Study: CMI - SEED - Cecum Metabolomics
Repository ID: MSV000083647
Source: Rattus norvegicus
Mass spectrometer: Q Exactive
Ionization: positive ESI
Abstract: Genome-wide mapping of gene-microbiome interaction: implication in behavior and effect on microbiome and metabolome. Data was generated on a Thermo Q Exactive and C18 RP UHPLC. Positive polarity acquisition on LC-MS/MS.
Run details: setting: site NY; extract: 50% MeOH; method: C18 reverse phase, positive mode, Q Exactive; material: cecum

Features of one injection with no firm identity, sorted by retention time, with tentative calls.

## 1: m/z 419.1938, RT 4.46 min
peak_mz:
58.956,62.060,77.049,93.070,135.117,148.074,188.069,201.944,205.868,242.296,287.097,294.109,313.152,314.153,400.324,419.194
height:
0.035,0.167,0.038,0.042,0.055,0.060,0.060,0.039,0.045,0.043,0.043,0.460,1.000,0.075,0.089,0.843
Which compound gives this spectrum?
Tentative composition C23H28N2NaO4+. Confidence 0.64.
Assigned peaks: 419.194 C23H28N2NaO4+ (precursor); 313.152 C16H22N2NaO3+; 294.109 C16H17NNaO3+; 188.069 C9H11NNaO2+; 148.074 C7H11NNaO+; 135.117 C10H15+; 93.070 C7H9+; 62.060 C2H8NO+

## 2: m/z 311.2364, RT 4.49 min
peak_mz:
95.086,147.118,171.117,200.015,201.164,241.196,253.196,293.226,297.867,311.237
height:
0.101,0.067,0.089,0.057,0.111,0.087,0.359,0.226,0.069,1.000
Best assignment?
Composition C22H31O+; not identified further. Confidence 0.99.
Possible structures for C22H32O2 [M+H-H2O]+ (probability): CC(C=O)C1CCC2C3=CC=C4CC(O)CCC4(C)C3CCC21C 0.29; CC#CC1(O)CCC2C3CCC4CC(=O)CCC4(C)C3CCC21C 0.03; other 0.68
Assigned peaks: 311.237 C22H31O+ (precursor); 293.226 C22H29+; 241.196 C18H25+; 201.164 C15H21+; 171.117 C13H15+; 147.118 C11H15+; 95.086 C7H11+

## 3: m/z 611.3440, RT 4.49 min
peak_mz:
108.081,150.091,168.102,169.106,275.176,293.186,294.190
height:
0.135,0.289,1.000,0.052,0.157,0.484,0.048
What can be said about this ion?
Tentative composition C33H47N4O7+. Class: Tetrapyrroles and derivatives. A better scan would help confirm this. Confidence 0.83.
Assigned peaks: 293.186 C16H25N2O3+; 275.176 C16H23N2O2+; 168.102 C9H14NO2+; 150.091 C9H12NO+; 108.081 C7H10N+

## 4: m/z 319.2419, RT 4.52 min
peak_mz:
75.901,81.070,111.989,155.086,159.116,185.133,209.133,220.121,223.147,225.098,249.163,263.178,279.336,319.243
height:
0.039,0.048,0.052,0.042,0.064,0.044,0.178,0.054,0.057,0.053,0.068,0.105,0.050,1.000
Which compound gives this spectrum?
Tentative composition C24H31+. A better scan would help confirm this. Confidence 0.69.
Assigned peaks: 319.243 C24H31+ (precursor); 249.163 C19H21+; 223.147 C17H19+; 209.133 C16H17+; 159.116 C12H15+; 155.086 C12H11+; 81.070 C6H9+

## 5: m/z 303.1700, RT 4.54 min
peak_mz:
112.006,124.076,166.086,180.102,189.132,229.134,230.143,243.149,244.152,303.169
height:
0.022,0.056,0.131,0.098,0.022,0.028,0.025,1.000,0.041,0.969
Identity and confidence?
[M+H]+ of C17H22N2O3; a weak lead is CCC1=C(C)C(=O)NC1=Cc1[nH]c(C)c(CCC(=O)O)c1C or something close to it. Confidence 0.51.
Possible structures for C17H22N2O3 [M+H]+ (probability): CCC1=C(C)C(=O)NC1=Cc1[nH]c(C)c(CCC(=O)O)c1C 0.29; CCC1=C(CC)C(=Cc2[nH]cc(CCC(=O)O)c2C)NC1=O 0.05; CCC1=C(C)C(=O)NC1=Cc1cc(C)c(CCCC(=O)O)[nH]1 0.04; other 0.62
Assigned peaks: 303.169 C17H23N2O3+ (precursor); 243.149 C15H19N2O+; 180.102 C10H14NO2+; 166.086 C9H12NO2+; 124.076 C7H10NO+

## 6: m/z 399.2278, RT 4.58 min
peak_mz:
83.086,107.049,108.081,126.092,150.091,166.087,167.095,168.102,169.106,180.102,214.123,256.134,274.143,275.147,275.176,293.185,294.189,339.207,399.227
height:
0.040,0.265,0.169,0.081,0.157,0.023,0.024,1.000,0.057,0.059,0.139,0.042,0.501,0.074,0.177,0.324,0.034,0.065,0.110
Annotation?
Likely formula C23H30N2O4 ([M+H]+, ion C23H31N2O4+). Confidence 0.84.
Assigned peaks: 399.227 C23H31N2O4+ (precursor); 339.207 C21H27N2O2+; 293.185 C16H25N2O3+; 274.143 C16H20NO3+; 256.134 C16H18NO2+; 214.123 C14H16NO+; 180.102 C10H14NO2+; 168.102 C9H14NO2+; 150.091 C9H12NO+; 126.092 C7H12NO+; 108.081 C7H10N+; 107.049 C7H7O+; 83.086 C6H11+

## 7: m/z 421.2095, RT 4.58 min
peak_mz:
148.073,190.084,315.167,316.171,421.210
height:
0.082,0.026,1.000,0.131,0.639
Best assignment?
Likely formula C23H30N2O4 ([M+Na]+, ion C23H30N2NaO4+). Confidence 0.76.
Assigned peaks: 421.210 C23H30N2NaO4+ (precursor); 315.167 C16H24N2NaO3+; 148.073 C7H11NNaO+

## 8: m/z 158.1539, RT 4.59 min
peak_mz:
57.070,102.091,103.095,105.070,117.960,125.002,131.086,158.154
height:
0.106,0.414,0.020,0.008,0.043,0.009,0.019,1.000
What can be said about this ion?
Likely formula C9H19NO ([M+H]+, ion C9H20NO+). A better scan would help confirm this. Confidence 0.92.
Assigned peaks: 158.154 C9H20NO+ (precursor); 102.091 C5H12NO+; 57.070 C4H9+

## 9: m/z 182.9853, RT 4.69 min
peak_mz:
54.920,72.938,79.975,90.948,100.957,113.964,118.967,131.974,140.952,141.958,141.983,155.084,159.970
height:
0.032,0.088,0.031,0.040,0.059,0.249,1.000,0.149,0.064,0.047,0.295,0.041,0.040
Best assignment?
Reads as inorganic or metal-containing ion. Confidence 0.80.

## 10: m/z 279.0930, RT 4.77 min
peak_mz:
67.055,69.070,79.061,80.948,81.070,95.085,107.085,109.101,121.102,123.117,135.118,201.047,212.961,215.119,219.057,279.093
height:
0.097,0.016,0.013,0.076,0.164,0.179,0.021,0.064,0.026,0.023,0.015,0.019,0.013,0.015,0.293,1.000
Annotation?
Composition C18H16OP+; not identified further.

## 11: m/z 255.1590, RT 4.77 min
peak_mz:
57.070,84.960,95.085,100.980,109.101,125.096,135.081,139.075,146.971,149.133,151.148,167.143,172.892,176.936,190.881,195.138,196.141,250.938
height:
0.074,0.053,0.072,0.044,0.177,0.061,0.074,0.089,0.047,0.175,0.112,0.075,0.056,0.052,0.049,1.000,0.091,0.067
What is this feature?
Likely formula C14H22O4 ([M+H]+, ion C14H23O4+). Confidence 0.88.
Assigned peaks: 195.138 C12H19O2+; 167.143 C11H19O+; 151.148 C11H19+; 149.133 C11H17+; 139.075 C8H11O2+; 135.081 C9H11O+; 125.096 C8H13O+; 109.101 C8H13+; 95.085 C7H11+; 57.070 C4H9+

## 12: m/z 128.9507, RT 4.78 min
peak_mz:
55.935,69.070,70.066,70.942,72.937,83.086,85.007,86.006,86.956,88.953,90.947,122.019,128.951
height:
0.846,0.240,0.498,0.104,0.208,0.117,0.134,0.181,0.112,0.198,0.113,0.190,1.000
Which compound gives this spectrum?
Probably not a sample metabolite as such: iron adduct ion, FeC2H3NO2+. A better scan would help confirm this. Confidence 0.95.

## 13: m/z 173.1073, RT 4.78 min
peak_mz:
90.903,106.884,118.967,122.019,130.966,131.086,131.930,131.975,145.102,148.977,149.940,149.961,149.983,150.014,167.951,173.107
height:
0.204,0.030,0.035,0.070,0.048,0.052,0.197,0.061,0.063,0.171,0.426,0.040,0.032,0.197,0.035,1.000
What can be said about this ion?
Composition C11H13N2+; not identified further. A better scan would help confirm this.

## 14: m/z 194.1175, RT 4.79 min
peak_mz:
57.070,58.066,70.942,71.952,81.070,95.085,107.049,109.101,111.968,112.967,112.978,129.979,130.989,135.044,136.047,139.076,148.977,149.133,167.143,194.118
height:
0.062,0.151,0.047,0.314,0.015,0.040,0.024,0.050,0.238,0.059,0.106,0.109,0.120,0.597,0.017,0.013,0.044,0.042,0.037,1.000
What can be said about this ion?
Likely formula C11H16NO2 ([M]+, ion C11H16NO2+).

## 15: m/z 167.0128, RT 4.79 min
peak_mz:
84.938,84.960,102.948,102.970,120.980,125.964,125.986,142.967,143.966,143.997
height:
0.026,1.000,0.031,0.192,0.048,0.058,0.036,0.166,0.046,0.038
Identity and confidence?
Reads as inorganic or metal-containing ion. Confidence 0.80.

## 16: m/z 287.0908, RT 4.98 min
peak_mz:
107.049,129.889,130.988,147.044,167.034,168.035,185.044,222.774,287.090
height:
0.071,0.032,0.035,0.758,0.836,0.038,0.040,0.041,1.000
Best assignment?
Likely Sakuranetin, COc1cc(O)c2c(c1)OC(c1ccc(O)cc1)CC2=O (C16H14O5, [M+H]+). Class: Flavonoids. Confidence 0.74.
Possible structures for C16H14O5 [M+H]+ (probability): Sakuranetin, COc1cc(O)c2c(c1)OC(c1ccc(O)cc1)CC2=O 0.74; other 0.26
Assigned peaks: 287.090 C16H15O5+ (precursor); 185.044 C8H9O5+; 167.034 C8H7O4+; 147.044 C9H7O2+; 107.049 C7H7O+

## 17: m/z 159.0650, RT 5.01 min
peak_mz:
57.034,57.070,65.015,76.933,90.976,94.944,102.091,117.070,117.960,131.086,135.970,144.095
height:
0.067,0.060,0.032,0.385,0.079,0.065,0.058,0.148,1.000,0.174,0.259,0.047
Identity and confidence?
Reads as inorganic or metal-containing ion. A better scan would help confirm this. Confidence 0.78.

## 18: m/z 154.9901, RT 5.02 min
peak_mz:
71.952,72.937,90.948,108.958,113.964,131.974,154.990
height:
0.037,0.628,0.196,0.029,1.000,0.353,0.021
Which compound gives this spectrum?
Reads as inorganic or metal-containing ion. Confidence 0.80.

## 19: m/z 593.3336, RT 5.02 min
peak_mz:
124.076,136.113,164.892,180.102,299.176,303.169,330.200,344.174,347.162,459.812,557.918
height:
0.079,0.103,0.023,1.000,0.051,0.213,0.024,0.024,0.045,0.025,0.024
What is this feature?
Tentatively Urobilinogen, CCC1=C(C)C(Cc2[nH]c(Cc3[nH]c(CC4NC(=O)C(C)=C4CC)c(C)c3CCC(=O)O)c(CCC(=O)O)c2C)NC1=O (C33H44N4O6, [M+H]+). Class: Tetrapyrroles and derivatives. Confidence 0.58.
Possible structures for C33H44N4O6 [M+H]+ (probability): Urobilinogen, CCC1=C(C)C(Cc2[nH]c(Cc3[nH]c(CC4NC(=O)C(C)=C4CC)c(C)c3CCC(=O)O)c(CCC(=O)O)c2C)NC1=O 0.58; CCC1=C(C)C(Cc2[nH]c(Cc3[nH]c(CC4NC(=O)C(CC)=C4C)c(C)c3CCC(=O)O)c(CCC(=O)O)c2C)NC1=O 0.08; other 0.34
Assigned peaks: 303.169 C17H23N2O3+; 299.176 C18H23N2O2+; 180.102 C10H14NO2+; 136.113 C9H14N+; 124.076 C7H10NO+

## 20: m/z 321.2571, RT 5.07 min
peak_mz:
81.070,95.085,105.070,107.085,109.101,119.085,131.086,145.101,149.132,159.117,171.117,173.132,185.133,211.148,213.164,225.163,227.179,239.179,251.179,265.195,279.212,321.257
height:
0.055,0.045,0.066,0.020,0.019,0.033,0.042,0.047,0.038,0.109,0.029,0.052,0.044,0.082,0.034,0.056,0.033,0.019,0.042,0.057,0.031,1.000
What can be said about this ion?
Tentative composition C24H33+. A better scan would help confirm this. Confidence 0.85.
Possible structures for C24H36O2 [M+H-2H2O]+ (probability): CC12CCC(O)CC1=CC(O)C1C2CCC2(C)C(C3=CCCC3)CCC12 0.26; CC#CC(C)(O)C1CCC2C3CC=C4CC(O)CCC4(C)C3CCC21C 0.05; CC12CCC(C3=CCCC3)CC1=CC(O)C1C2CCC2(C)C(O)CCC12 0.05; C=CCC1(O)CC2C3CC=C4CC(O)CCC4(C)C3CCC2(C)C1=CC 0.03; other 0.61
Assigned peaks: 321.257 C24H33+ (precursor); 265.195 C20H25+; 251.179 C19H23+; 239.179 C18H23+; 227.179 C17H23+; 213.164 C16H21+; 211.148 C16H19+; 185.133 C14H17+; 173.132 C13H17+; 171.117 C13H15+; 159.117 C12H15+; 149.132 C11H17+; 145.101 C11H13+; 131.086 C10H11+; 119.085 C9H11+; 109.101 C8H13+; 107.085 C8H11+; 105.070 C8H9+; 95.085 C7H11+; 81.070 C6H9+

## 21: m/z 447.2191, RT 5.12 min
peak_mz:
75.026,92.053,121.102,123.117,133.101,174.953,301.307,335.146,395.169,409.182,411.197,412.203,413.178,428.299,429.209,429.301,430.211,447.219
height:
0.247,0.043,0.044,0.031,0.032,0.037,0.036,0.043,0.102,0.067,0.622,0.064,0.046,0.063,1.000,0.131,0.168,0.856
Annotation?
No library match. Tentative formulas, best first: C25H35O5S+ (score 0.79, explains 62%). Under C25H35O5S+: peaks explained: 429.209 C25H33O4S+, 413.178 C24H29O4S+, 411.197 C25H31O3S+, 335.146 C22H23OS+, 121.102 C9H13+, 75.026 C3H7S+. Neutral losses: H2O to 429.209, 2 H2O to 411.197.

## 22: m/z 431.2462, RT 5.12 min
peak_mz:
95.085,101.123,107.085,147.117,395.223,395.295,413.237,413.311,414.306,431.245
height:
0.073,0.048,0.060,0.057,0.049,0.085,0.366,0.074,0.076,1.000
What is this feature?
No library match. Formula: undetermined. Neutral losses: H2O to 413.237. Fragments with one fitting formula: 147.117 C11H15+, 107.085 C8H11+, 95.085 C7H11+.
